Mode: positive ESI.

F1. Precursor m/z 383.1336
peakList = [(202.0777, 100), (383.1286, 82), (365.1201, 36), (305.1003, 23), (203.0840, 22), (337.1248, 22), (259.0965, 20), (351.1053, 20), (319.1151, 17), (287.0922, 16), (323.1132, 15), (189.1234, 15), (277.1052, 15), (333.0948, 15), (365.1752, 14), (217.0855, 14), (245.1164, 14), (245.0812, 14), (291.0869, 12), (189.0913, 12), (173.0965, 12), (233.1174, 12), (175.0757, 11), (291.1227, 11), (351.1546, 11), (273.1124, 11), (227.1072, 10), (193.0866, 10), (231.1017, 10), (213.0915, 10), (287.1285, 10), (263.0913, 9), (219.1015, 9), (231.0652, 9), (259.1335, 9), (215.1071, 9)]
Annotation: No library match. No formula scored well. Precursor loses C2H4O2 to 323.1132. It comes off at 253 s.

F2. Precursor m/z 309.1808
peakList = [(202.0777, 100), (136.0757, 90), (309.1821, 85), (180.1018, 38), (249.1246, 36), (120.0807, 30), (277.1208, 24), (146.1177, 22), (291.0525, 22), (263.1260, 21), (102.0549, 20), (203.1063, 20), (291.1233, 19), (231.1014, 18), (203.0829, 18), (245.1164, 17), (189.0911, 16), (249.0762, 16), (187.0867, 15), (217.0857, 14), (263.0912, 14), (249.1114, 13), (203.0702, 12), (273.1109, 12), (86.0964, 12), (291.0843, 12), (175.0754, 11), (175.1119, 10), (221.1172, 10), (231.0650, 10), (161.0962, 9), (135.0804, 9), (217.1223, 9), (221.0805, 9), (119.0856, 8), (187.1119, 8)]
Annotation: Reads as calcium adduct ion (CaC10H29N4O4+). It comes off at 253 s.

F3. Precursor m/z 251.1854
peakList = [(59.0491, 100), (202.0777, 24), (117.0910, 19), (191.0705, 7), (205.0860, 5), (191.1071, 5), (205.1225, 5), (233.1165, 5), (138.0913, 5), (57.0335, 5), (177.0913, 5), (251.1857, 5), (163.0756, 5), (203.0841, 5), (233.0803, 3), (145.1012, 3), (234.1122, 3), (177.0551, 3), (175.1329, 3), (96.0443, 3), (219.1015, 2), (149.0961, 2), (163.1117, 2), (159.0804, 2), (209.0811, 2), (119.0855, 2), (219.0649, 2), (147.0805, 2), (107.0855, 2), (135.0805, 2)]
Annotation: Tentatively Tetrapropylene glycol, CC(O)COC(C)COC(C)COC(C)CO (C12H26O5, [M+H]+). Likely class: Organooxygen compounds. It comes off at 256 s.
Fragment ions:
57.0335 C3H5O+ (loss of C9H22O4)
59.0491 C3H7O+ (loss of C9H20O4)
117.0910 C6H13O2+ (loss of C6H14O3)
251.1857 C12H27O5+ (precursor)
Possible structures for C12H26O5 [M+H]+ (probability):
Tetrapropylene glycol, CC(O)COC(C)COC(C)COC(C)CO, p=68%
CC(O)COC(C)COCC(C)OCC(C)O, p=5%
other, p=27%

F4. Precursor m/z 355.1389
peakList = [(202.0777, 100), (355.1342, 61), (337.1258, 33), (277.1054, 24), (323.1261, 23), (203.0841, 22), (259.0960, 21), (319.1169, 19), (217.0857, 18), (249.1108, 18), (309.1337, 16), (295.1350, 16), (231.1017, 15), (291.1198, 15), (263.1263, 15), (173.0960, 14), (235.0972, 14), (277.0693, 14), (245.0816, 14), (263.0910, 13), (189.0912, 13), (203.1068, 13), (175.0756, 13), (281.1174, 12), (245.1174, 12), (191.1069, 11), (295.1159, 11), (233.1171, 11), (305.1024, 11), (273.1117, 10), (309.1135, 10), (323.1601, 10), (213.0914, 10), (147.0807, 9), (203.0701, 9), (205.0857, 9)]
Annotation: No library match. No formula scored well. Precursor loses 2 H2O to 319.1169, CH2O2 to 309.1337, C6H12O6 to 175.0756. It comes off at 257 s.

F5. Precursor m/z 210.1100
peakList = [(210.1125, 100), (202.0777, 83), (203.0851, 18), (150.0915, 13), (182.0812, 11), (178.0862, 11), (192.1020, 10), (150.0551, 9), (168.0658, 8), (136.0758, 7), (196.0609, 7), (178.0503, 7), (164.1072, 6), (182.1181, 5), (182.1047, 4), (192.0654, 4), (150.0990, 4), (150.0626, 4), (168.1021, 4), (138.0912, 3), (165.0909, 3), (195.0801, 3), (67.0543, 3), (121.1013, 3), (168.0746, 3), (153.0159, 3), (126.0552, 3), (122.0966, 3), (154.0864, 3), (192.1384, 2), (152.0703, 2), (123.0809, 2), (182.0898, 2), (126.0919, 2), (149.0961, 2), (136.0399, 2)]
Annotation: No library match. No formula scored well. Small ions: 136.0758 C8H10NO+. It comes off at 258 s.

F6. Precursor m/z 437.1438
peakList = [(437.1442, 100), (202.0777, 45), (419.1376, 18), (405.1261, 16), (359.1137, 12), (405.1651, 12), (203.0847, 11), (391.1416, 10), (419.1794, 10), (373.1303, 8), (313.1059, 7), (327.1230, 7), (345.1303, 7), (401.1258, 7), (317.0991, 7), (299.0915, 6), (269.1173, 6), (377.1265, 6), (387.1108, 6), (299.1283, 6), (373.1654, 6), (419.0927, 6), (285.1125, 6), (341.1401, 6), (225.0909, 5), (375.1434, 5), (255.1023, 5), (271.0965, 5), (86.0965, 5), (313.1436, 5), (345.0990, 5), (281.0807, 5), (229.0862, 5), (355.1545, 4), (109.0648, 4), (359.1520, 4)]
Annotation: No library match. No formula scored well. Small ions: 109.0648 C7H9O+, 86.0965 C5H12N+. It comes off at 258 s.

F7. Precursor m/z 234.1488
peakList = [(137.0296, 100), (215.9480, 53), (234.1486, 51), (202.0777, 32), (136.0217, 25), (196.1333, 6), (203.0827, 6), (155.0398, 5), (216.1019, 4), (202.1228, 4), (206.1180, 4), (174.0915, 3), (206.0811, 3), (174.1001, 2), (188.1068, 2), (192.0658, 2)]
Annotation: Best ion formula, uncertain: C14H20NO2+. Another ion of the same compound would help confirm this. It comes off at 259 s.

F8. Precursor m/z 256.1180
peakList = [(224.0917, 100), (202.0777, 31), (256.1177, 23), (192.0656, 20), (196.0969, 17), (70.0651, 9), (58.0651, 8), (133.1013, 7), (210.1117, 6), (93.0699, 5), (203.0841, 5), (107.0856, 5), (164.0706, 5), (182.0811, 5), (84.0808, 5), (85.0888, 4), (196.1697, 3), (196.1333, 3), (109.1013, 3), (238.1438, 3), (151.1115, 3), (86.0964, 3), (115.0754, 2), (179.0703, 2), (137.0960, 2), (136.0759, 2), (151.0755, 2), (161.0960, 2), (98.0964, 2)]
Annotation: Reads as calcium adduct ion (CaC9H23NO3Na+). It comes off at 261 s.

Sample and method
Listed for the study as a whole: Synechococcus, environmental samples
Mass spectrometer: Orbitrap Exploris 480
This injection: method: Pos mode, MS2, Orbitrap Exploris 480, C18; material: DOM extract with medium algal extract (15 ug)
Data set: DOM Interlab Ring Trial LCMS - Lab 26
